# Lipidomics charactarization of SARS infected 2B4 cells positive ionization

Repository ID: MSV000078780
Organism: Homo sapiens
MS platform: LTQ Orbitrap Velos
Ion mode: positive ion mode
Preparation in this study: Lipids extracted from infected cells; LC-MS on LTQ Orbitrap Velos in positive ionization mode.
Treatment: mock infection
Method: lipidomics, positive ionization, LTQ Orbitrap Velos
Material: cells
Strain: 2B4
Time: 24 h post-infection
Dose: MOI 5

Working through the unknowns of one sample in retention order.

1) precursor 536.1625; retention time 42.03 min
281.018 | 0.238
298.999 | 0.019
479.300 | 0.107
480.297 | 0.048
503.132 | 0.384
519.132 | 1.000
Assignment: Reads as siloxane background ion. This scan alone may not settle the call.

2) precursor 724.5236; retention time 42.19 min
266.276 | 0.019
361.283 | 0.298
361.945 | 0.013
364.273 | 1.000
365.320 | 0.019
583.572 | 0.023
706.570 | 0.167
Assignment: Best ion formula, uncertain: C41H75NO7P+. Class: Glycerophospholipids. This scan alone may not settle the call.

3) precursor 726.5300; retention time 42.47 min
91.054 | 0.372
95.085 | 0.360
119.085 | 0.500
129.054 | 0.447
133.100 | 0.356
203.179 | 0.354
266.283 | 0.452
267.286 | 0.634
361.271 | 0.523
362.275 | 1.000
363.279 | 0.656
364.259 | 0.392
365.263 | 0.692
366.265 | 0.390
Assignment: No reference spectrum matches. Formula: undetermined. Small ions: 133.100 C10H13+, 129.054 C6H9O3+, 119.085 C9H11+, 95.085 C7H11+, 91.054 C7H7+. Often a marker: 91.054 (benzyl or tropylium); isomers are possible.

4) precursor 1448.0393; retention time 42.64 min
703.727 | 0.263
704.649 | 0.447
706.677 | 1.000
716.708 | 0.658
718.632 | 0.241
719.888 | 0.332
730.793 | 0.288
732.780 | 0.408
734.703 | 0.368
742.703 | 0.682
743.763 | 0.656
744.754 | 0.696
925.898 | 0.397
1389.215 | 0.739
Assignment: Best ion formula, uncertain: C82H149N2O14P2+. This ion alone may not settle the call. Much of the strong signal is not assigned to this ion.

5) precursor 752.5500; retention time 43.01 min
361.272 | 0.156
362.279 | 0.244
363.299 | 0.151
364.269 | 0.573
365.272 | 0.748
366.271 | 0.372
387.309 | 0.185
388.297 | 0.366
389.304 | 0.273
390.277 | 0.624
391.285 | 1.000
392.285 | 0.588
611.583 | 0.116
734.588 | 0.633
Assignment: Best ion formula, uncertain: C43H77NO7P+. What was isolated is the M+2 isotope of that ion.

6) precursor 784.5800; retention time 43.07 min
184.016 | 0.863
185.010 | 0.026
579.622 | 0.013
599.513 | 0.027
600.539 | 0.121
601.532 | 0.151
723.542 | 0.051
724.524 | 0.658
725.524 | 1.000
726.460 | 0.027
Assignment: Best ion formula, uncertain: C44H83NO8P+.
Peaks: m/z 184.016 C7H7NO3P+ | m/z 724.524 C41H75NO7P+

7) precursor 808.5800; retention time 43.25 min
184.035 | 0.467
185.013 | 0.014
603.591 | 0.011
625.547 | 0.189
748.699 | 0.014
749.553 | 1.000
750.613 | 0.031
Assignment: Best ion formula, uncertain: C44H84NNaO8P+. This scan alone may not settle the call.

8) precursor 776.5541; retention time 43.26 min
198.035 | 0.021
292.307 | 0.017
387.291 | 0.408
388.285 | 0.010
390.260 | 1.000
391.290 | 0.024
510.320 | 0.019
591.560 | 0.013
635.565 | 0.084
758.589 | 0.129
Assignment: Composition C45H79NO7P+; not identified further. This scan alone may not settle the call.

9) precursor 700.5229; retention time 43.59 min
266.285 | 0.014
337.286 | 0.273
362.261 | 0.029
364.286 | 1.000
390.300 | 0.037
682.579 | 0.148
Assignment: Composition C39H75NO7P+; not identified further. This scan alone may not settle the call.

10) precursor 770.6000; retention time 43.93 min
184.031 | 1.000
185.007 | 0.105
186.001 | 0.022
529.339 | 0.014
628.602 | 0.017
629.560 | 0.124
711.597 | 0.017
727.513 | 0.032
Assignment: Best ion formula, uncertain: C44H85NO7P+. This scan alone may not settle the call.
Peaks: m/z 629.560 C38H78O4P+

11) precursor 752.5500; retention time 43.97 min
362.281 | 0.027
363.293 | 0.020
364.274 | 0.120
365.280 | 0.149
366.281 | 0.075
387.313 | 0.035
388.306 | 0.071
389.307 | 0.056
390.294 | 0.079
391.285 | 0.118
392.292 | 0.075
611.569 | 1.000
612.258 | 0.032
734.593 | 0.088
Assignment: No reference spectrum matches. Formula: undetermined.

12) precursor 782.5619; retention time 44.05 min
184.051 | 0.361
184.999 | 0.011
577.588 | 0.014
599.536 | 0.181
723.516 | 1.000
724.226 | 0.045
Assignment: Best ion formula, uncertain: C42H82NNaO8P+. This scan alone may not settle the call.

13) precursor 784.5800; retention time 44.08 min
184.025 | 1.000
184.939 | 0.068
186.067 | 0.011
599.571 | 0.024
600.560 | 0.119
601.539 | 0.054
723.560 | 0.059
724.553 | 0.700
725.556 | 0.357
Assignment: Best ion formula, uncertain: C44H83NO8P+. This scan alone may not settle the call.

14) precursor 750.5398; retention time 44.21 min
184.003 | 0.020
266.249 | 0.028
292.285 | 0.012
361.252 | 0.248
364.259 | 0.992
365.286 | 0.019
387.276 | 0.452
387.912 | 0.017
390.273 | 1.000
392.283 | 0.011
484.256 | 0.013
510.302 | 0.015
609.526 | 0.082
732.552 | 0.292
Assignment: Composition C43H77NO7P+; not identified further. Class: Glycerophospholipids.
Peaks: m/z 361.252 C26H33O+ | m/z 364.259 C18H39NO4P+ | m/z 387.276 C24H37NO3+•

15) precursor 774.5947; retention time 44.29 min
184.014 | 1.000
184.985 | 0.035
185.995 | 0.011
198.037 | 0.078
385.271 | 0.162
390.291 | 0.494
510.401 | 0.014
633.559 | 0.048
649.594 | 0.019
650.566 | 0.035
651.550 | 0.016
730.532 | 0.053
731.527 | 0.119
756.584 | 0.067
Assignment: Best ion formula, uncertain: C43H85NO8P+. This scan alone may not settle the call.

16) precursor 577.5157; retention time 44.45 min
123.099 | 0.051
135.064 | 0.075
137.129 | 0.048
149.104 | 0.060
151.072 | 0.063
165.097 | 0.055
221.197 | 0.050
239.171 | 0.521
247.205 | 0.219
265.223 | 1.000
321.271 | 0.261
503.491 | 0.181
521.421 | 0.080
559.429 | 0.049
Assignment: Composition C37H69O4+; not identified further. This scan alone may not settle the call.

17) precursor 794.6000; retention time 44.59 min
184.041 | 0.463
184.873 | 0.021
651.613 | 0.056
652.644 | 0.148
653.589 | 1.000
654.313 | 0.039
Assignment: Best ion formula, uncertain: C46H85NO7P+. This scan alone may not settle the call.

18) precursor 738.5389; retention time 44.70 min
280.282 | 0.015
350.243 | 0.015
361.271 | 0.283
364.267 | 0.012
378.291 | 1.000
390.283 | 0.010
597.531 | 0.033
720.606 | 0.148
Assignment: Best ion formula, uncertain: C42H77NO7P+. This scan alone may not settle the call.
Peaks: m/z 361.271 C23H37O3+

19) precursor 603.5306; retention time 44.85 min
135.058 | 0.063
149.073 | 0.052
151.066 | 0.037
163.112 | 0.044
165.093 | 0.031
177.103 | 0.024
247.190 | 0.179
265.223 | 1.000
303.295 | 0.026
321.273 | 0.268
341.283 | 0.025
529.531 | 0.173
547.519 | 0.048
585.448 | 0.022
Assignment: Composition C39H71O4+; not identified further. This scan alone may not settle the call. Much of the strong signal is not assigned to this ion.

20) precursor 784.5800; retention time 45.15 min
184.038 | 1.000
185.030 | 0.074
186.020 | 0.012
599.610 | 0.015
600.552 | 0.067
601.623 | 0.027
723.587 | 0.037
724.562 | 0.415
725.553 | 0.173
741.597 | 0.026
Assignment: Best ion formula, uncertain: C44H83NO8P+.
Peaks: m/z 184.038 C11H6NO2+ | m/z 600.552 C36H74NO5+ | m/z 724.562 C42H79NO6P+

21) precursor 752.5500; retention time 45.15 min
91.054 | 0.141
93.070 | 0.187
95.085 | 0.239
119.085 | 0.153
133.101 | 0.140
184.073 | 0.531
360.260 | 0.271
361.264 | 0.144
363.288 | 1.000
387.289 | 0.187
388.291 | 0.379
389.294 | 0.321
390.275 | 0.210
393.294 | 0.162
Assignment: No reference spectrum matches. Formula: undetermined. Small ions: 133.101 C10H13+, 119.085 C9H11+, 95.085 C7H11+, 93.070 C7H9+, 91.054 C7H7+.

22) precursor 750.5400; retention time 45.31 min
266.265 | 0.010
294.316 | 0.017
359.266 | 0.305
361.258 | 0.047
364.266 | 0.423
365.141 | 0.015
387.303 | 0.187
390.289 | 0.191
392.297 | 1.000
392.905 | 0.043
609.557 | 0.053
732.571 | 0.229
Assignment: Best ion formula, uncertain: C43H77NO7P+.

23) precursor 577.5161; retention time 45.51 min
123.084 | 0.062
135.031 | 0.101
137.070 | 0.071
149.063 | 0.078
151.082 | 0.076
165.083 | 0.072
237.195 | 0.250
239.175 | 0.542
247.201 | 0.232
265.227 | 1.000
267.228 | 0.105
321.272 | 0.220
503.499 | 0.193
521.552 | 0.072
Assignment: Composition C37H69O4+; not identified further. This scan alone may not settle the call.

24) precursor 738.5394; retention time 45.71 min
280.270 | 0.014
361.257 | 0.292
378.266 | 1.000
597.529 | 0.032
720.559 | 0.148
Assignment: Best ion formula, uncertain: C42H77NO7P+. This scan alone may not settle the call.

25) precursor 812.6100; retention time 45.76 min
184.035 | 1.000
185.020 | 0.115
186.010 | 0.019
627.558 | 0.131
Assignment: Best ion formula, uncertain: C46H87NO8P+. This scan alone may not settle the call.

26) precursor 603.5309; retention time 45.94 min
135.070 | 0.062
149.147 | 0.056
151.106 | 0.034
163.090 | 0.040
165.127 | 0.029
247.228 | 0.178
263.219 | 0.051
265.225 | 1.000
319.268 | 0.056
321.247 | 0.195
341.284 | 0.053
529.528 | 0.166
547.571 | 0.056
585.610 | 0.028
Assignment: Composition C39H71O4+; not identified further. This scan alone may not settle the call. Much of the strong signal is not assigned to this ion.

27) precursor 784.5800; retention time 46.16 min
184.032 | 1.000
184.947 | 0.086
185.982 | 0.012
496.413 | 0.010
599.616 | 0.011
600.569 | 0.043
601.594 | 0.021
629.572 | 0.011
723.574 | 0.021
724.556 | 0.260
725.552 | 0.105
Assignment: Best ion formula, uncertain: C44H83NO8P+. This scan alone may not settle the call.

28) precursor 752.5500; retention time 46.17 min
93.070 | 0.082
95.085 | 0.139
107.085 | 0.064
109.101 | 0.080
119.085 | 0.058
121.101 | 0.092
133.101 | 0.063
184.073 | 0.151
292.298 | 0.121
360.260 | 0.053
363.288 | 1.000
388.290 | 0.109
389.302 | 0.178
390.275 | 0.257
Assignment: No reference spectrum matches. Formula: undetermined. Small ions: 133.101 C10H13+, 121.101 C9H13+, 119.085 C9H11+, 109.101 C8H13+, 107.085 C8H11+, 95.085 C7H11+, 93.070 C7H9+.

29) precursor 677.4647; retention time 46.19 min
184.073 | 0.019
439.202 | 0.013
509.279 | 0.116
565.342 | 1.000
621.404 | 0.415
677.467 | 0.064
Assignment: Best ion formula, uncertain: C43H66O4P+.
Peaks: m/z 509.279 C31H42O4P+ | m/z 565.342 C35H50O4P+ | m/z 621.404 C39H58O4P+ | m/z 677.467 C43H66O4P+ (precursor)
